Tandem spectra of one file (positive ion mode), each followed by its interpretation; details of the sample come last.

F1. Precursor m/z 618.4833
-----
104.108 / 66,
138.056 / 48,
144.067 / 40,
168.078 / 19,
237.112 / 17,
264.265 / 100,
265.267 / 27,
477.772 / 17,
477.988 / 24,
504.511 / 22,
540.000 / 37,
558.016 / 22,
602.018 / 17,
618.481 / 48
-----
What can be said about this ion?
By mass alone: 104.108 C5H14NO+. Retention 8.0 min.

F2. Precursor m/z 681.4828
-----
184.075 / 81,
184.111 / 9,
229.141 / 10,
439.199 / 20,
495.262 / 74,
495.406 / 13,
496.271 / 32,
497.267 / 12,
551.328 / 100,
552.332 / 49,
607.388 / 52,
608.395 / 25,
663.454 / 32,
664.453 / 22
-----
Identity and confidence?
Tentative composition C42H67NO4P+. What was isolated is the M+1 isotope of that ion. Confidence 0.72. Retention 8.6 min.

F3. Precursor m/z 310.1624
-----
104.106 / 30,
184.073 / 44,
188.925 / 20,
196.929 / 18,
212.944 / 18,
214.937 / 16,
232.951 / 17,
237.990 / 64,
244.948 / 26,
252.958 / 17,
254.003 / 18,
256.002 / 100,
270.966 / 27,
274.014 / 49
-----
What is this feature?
By mass alone: 104.106 C5H14NO+. Retention 7.4 min.

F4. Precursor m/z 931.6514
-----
184.094 / 7,
294.313 / 9 "C20H40N+",
424.297 / 7,
426.121 / 10,
448.312 / 8,
449.321 / 8,
466.331 / 100,
467.331 / 25,
468.348 / 11,
632.481 / 11,
750.485 / 7,
763.986 / 10,
790.261 / 8,
849.321 / 8
-----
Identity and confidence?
Tentative composition C53H92N2O9P+. Confidence 0.75. Retention 7.6 min.

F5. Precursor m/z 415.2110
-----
91.085 / 6,
107.086 / 16 "C8H11+",
117.070 / 11 "C9H9+",
119.086 / 100 "C9H11+",
120.090 / 15,
130.980 / 5,
136.082 / 6,
141.957 / 5,
227.040 / 6,
233.111 / 6,
258.151 / 6,
271.230 / 7,
306.873 / 7,
345.308 / 5
-----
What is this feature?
Ion C24H31O6+, likely [M+H]+ of C24H30O6; structure open. Confidence 0.76. Retention 5.9 min.

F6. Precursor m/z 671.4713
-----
84.081 / 13 "C5H10N+",
120.080 / 13 "C8H10N+",
129.102 / 89 "C6H13N2O+",
169.097 / 16 "C8H13N2O2+",
186.124 / 100 "C8H16N3O2+",
187.122 / 17 "C12H15N2+",
197.171 / 14,
453.341 / 28,
538.432 / 11,
548.423 / 18 "C28H58N3O7+ loss of C5H5N3O",
548.453 / 13,
566.429 / 38 "C30H56N5O5+ loss of C3H7NO3",
567.429 / 26 "C27H59N4O8+ loss of C6H4N2",
671.463 / 44 "C33H63N6O8+ precursor"
-----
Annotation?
Ion C33H63N6O8+, likely [M+H]+ of C33H62N6O8; structure open. Confidence 0.75. Retention 5.9 min.

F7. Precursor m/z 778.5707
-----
135.924 / 4,
146.980 / 13,
184.073 / 100,
264.276 / 5,
307.300 / 7 "C21H39O+",
361.271 / 10 "C23H37O3+",
385.273 / 10,
387.288 / 7 "C25H39O3+",
418.306 / 6,
594.596 / 5 "C42H76N+ loss of C3H5O7P",
599.508 / 9,
723.492 / 11,
774.534 / 5,
776.526 / 5
-----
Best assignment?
Tentative composition C45H81NO7P+. Confidence 0.58. Retention 8.7 min.

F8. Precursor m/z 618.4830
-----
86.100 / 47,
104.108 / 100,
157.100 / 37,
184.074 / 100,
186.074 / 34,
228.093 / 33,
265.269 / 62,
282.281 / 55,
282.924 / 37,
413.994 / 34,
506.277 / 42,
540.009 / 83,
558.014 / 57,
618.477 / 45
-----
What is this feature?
Tentative composition C34H69NO6P+. Some main peaks are unassigned, so the spectrum may be mixed. Retention 7.9 min.

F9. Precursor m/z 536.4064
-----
86.095 / 24 "C5H12N+",
104.107 / 60 "C5H14NO+",
124.996 / 13,
138.056 / 25 "C7H8NO2+",
139.055 / 18 "C11H7+",
184.073 / 100,
185.080 / 16,
216.979 / 12,
264.265 / 51,
265.272 / 16,
463.157 / 11,
503.497 / 11,
534.392 / 12,
536.406 / 41 "C28H59NO6P+ precursor"
-----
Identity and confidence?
Tentative composition C28H59NO6P+. Confidence 0.57. Retention 7.7 min.

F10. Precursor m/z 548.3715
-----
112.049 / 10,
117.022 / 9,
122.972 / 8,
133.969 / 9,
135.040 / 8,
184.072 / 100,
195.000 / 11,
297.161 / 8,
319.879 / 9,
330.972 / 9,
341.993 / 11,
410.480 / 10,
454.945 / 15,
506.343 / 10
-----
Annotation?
Tentative composition C28H55NO7P+. Class: Glycerophospholipids. Confidence 0.83. Retention 7.0 min.

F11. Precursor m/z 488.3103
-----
97.065 / 12 "C6H9O+",
176.994 / 80,
195.003 / 8 "C3H9NaO6P+",
292.951 / 9,
294.316 / 9 "C20H40N+ loss of C3H8NaO6P",
312.321 / 11,
317.887 / 9,
346.963 / 8,
365.301 / 14 "C21H42NaO3+ loss of C2H6NO3P",
427.257 / 13 "C21H41NaO5P+ loss of C2H7NO",
445.268 / 100 "C21H43NaO6P+ loss of C2H5N",
446.271 / 24,
447.273 / 11,
461.235 / 9
-----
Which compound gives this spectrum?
Likely the lipid LPE O-18:1 (C23H48NO6P, [M+Na]+). Confidence 0.75. Retention 7.6 min.

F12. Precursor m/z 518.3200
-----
104.124 / 12,
104.135 / 13,
105.124 / 10,
146.981 / 35 "C2H5NaO4P+",
167.950 / 14,
184.075 / 100,
284.294 / 15 "C18H38NO+",
313.274 / 16 "C19H37O3+",
314.273 / 12,
331.882 / 12,
459.246 / 82 "C21H41NaO7P+ loss of C3H9N",
460.248 / 11,
461.263 / 16 "C21H43NaO7P+ loss of C3H7N",
475.201 / 14
-----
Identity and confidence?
Tentative composition C24H50NNaO7P+. Class: Glycerophospholipids. Confidence 0.59. Retention 6.7 min.

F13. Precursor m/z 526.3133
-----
109.086 / 8,
127.155 / 10,
155.011 / 16 "C3H8O5P+",
172.963 / 7,
173.021 / 7 "C3H10O6P+",
212.130 / 8,
339.285 / 7,
339.339 / 7,
341.303 / 100 "C21H41O3+ loss of C3H8NO6P",
342.306 / 26,
354.299 / 20 "C21H40NO3+ loss of C3H9O6P",
355.302 / 7,
407.268 / 8,
421.271 / 9 "C21H42O6P+ loss of C3H7NO3"
-----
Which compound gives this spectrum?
Likely the lipid LPS 18:0 (C24H48NO9P, [M+H]+). Confidence 0.75. Retention 8.4 min.

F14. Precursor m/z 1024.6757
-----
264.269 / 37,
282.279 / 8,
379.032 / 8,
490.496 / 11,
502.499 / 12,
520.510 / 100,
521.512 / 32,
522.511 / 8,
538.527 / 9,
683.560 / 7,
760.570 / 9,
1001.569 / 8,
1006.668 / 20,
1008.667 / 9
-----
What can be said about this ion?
Ion C52H98NO18+, likely [M+H]+ of C52H97NO18; structure open. Some main peaks are unassigned, so the spectrum may be mixed. Retention 8.3 min.

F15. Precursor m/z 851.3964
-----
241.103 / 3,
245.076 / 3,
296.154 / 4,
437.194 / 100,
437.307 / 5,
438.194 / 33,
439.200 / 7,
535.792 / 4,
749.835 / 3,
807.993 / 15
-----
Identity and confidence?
Tentative composition C48H60NaO12+. Confidence 0.79. Retention 6.1 min.

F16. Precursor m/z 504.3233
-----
97.062 / 6,
167.101 / 6,
235.148 / 5 "C18H19+",
263.049 / 8,
264.277 / 5,
319.108 / 35 "C17H20O4P+ loss of C12H27N",
320.110 / 9,
363.290 / 5,
375.169 / 100 "C21H28O4P+ loss of C8H19N",
376.176 / 33,
393.171 / 10,
431.232 / 21 "C25H36O4P+ loss of C4H11N",
432.252 / 10,
459.364 / 6
-----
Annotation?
Tentative composition C29H47NO4P+. Another ion of the same compound would help confirm this. Confidence 0.81. Retention 8.5 min.

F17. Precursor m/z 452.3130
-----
84.080 / 7 "C5H10N+",
110.105 / 7,
155.013 / 14,
165.041 / 7,
168.025 / 7,
238.260 / 8,
265.142 / 7,
280.300 / 100 "C19H38N+ loss of C3H9O6P",
298.308 / 33 "C19H40NO+ loss of C3H7O5P",
327.362 / 7,
345.245 / 9,
378.273 / 7 "C19H41NO4P+ loss of C3H6O2",
385.774 / 8,
408.136 / 8
-----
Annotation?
Likely the lipid LPE O-17:1 (C22H46NO6P, [M+H]+). Confidence 0.75. Retention 7.1 min.

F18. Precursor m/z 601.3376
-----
155.008 / 15,
261.035 / 5 "C6H14O9P+",
263.120 / 4,
335.071 / 6 "C9H20O11P+",
340.951 / 5,
341.305 / 100 "C21H41O3+",
342.303 / 26,
366.676 / 4,
369.213 / 5 "C16H33O9+",
404.168 / 4,
412.679 / 4,
472.783 / 5,
534.289 / 4,
598.519 / 5
-----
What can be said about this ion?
Tentatively the lipid LPI 18:0 (C27H53O12P, [M+H]+). Confidence 0.60. Retention 7.6 min.

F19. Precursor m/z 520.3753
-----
155.009 / 5 "C3H8O5P+",
348.361 / 100 "C24H46N+ loss of C3H9O6P",
349.364 / 25,
350.365 / 4,
366.374 / 22 "C24H48NO+ loss of C3H7O5P",
367.373 / 13,
446.331 / 5,
447.339 / 4,
502.362 / 6 "C27H53NO5P+ loss of H2O",
520.373 / 8 "C27H55NO6P+ precursor"
-----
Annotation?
Likely the lipid LPE O-22:2 (C27H54NO6P, [M+H]+). Confidence 0.86. Retention 8.4 min.

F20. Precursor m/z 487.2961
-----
150.057 / 8,
219.181 / 9,
263.048 / 46,
264.038 / 7,
269.077 / 6,
318.789 / 6,
319.108 / 92 "C17H20O4P+ loss of C12H24",
320.110 / 17,
337.118 / 10,
340.291 / 6,
375.169 / 100 "C21H28O4P+ loss of C8H16",
376.177 / 22,
431.223 / 7,
431.264 / 7
-----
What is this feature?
Ion C29H44O4P+, likely [M+H]+ of C29H43O4P; structure open. Confidence 0.81. Retention 8.5 min.
Candidates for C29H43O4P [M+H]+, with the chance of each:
- 48% CC(C)(C)c1cc2c(c(C(C)(C)C)c1)OP(=O)(O)Oc1c(cc(C(C)(C)C)cc1C(C)(C)C)C2
- 52% other

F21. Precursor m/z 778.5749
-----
146.982 / 22,
184.074 / 100,
185.078 / 11,
289.288 / 6 "C21H37+",
312.957 / 5,
351.179 / 5,
387.293 / 16,
392.282 / 11,
478.326 / 11 "C24H49NO6P+",
492.358 / 6 "C29H51NO3P+",
540.692 / 5,
577.531 / 13,
599.495 / 13,
723.502 / 12
-----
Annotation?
Tentative composition C45H81NO7P+. Class: Glycerophospholipids. Confidence 0.75. Retention 8.7 min.

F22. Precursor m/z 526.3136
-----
98.984 / 18 "H4O4P+",
104.107 / 11 "C5H14NO+",
106.049 / 13 "C3H8NO3+",
125.001 / 12,
155.009 / 14 "C3H8O5P+",
173.019 / 31,
184.075 / 77,
267.111 / 9,
339.284 / 25,
341.156 / 9,
341.304 / 100 "C21H41O3+ loss of C3H8NO6P",
342.309 / 28,
354.299 / 25 "C21H40NO3+ loss of C3H9O6P",
421.270 / 11 "C21H42O6P+ loss of C3H7NO3"
-----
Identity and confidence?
Likely the lipid LPS 18:0 (C24H48NO9P, [M+H]+). Confidence 0.72. Retention 7.5 min.

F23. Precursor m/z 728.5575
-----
101.059 / 6 "C5H9O2+",
125.010 / 8,
184.074 / 100,
185.013 / 6,
185.075 / 11,
337.273 / 7 "C21H37O3+",
338.272 / 10,
339.288 / 38 "C21H39O3+",
340.293 / 25,
369.726 / 6,
391.278 / 10,
587.539 / 12 "C39H71O3+ loss of C2H8NO4P",
685.435 / 15,
686.426 / 7
-----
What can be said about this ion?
Tentative composition C41H79NO7P+. Class: Glycerophospholipids. Confidence 0.58. Retention 8.6 min.

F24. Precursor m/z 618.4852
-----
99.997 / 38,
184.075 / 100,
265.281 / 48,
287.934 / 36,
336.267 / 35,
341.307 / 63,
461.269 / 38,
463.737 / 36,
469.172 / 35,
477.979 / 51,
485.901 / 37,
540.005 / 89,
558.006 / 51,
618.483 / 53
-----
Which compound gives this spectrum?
Tentatively the lipid LPC 26:0 or its isomer PC O-26:0 (C34H70NO7P, [M+H-H2O]+). Some main peaks are unassigned, so the spectrum may be mixed. Retention 7.9 min.

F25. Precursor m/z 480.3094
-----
85.043 / 11,
86.096 / 21 "C5H12N+",
104.108 / 54 "C5H14NO+",
104.127 / 11,
109.101 / 15 "C8H13+",
121.103 / 16,
124.999 / 34 "C2H6O4P+",
163.018 / 12,
181.026 / 12,
184.072 / 100,
185.078 / 12,
308.298 / 11,
339.290 / 60 "C21H39O3+ loss of C2H8NO4P",
340.294 / 28
-----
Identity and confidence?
Tentative composition C23H47NO7P+. Class: Glycerophospholipids. Confidence 0.82. Retention 6.9 min.

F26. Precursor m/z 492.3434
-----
84.080 / 5 "C5H10N+",
95.087 / 4,
142.029 / 4,
320.330 / 100 "C22H42N+ loss of C3H9O6P",
320.389 / 4,
321.332 / 21,
322.335 / 3,
338.340 / 25 "C22H44NO+ loss of C3H7O5P",
339.347 / 5,
418.308 / 6 "C22H45NO4P+ loss of C3H6O2",
492.344 / 4 "C25H51NO6P+ precursor"
-----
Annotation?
Likely the lipid LPE O-20:2 (C25H50NO6P, [M+H]+). Confidence 0.85. Retention 7.7 min.

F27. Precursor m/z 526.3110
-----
80.976 / 7,
98.980 / 6,
124.999 / 9 "C2H6O4P+",
155.011 / 11 "C3H8O5P+",
184.073 / 100,
185.076 / 16,
185.991 / 9,
200.984 / 7,
201.987 / 8,
219.125 / 7,
274.985 / 9,
341.302 / 40 "C21H41O3+ loss of C3H8NO6P",
342.307 / 14,
354.297 / 6 "C21H40NO3+ loss of C3H9O6P"
-----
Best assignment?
Tentatively the lipid LPS 18:0 (C24H48NO9P, [M+H]+). A better scan would help confirm this. Confidence 0.64. Retention 6.7 min.

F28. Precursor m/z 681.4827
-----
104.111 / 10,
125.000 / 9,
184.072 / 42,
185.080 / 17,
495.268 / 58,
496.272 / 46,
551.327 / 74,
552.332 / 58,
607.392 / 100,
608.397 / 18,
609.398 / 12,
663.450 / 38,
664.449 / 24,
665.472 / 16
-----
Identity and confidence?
Tentative composition C42H67NO4P+. What was isolated is the M+1 isotope of that ion. Confidence 0.77. Retention 8.7 min.

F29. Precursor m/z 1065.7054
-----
186.077 / 11 "C8H12NO4+",
204.085 / 86 "C8H14NO5+",
205.094 / 10,
366.134 / 9 "C21H20NO5+",
502.500 / 18 "C34H64NO+",
520.508 / 100,
521.505 / 38,
528.197 / 9,
538.530 / 12,
682.562 / 22 "C40H76NO7+",
683.553 / 13 "C39H75N2O7+",
844.611 / 14 "C46H86NO12+",
1047.689 / 24 "C54H99N2O17+ loss of H2O",
1048.683 / 14 "C54H98NO18+ loss of NH3"
-----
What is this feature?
Ion C54H101N2O18+, likely [M+H]+ of C54H100N2O18; structure open. Class: Sphingolipids. Confidence 0.75. Retention 7.8 min.
Candidates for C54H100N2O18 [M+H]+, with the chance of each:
- 15% GA2 d18:1/16:0, CCCCCCCCCCCCCC=CC(O)C(COC1OC(CO)C(OC2OC(CO)C(OC3OC(CO)C(O)C(O)C3NC(C)=O)C(O)C2O)C(O)C1O)NC(=O)CCCCCCCCCCCCCCC
- 11% CCCCCCCCCCCCCC=CC(O)C(COC1OC(CO)C(OC2OC(CO)C(O)C(OC3OC(CO)C(O)C(O)C3NC(C)=O)C2O)C(O)C1O)NC(=O)CCCCCCCCCCCCCCC
- 8% GA2 d20:1/14:0, CCCCCCCCCCCCCCCC=CC(O)C(COC1OC(CO)C(OC2OC(CO)C(OC3OC(CO)C(O)C(O)C3NC(C)=O)C(O)C2O)C(O)C1O)NC(=O)CCCCCCCCCCCCC
- 7% GA2 d20:0/14:1, CCCCC=CCCCCCCCC(=O)NC(COC1OC(CO)C(OC2OC(CO)C(OC3OC(CO)C(O)C(O)C3NC(C)=O)C(O)C2O)C(O)C1O)C(O)CCCCCCCCCCCCCCCCC
- 6% GA2 d18:0/16:1, CCCCCCC=CCCCCCCCC(=O)NC(COC1OC(CO)C(OC2OC(CO)C(OC3OC(CO)C(O)C(O)C3NC(C)=O)C(O)C2O)C(O)C1O)C(O)CCCCCCCCCCCCCCC
- 53% other

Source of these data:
Sample origin: Homo sapiens
Instrument: maXis
Preparation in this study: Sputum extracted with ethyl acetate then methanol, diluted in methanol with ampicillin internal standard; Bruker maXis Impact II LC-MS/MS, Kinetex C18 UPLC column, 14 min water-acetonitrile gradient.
Material: sputum
Extract: ethyl acetate and methanol
Method: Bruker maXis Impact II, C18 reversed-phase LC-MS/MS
Clinical group: cystic fibrosis
Project: Longitudinal CF Sputum Samples
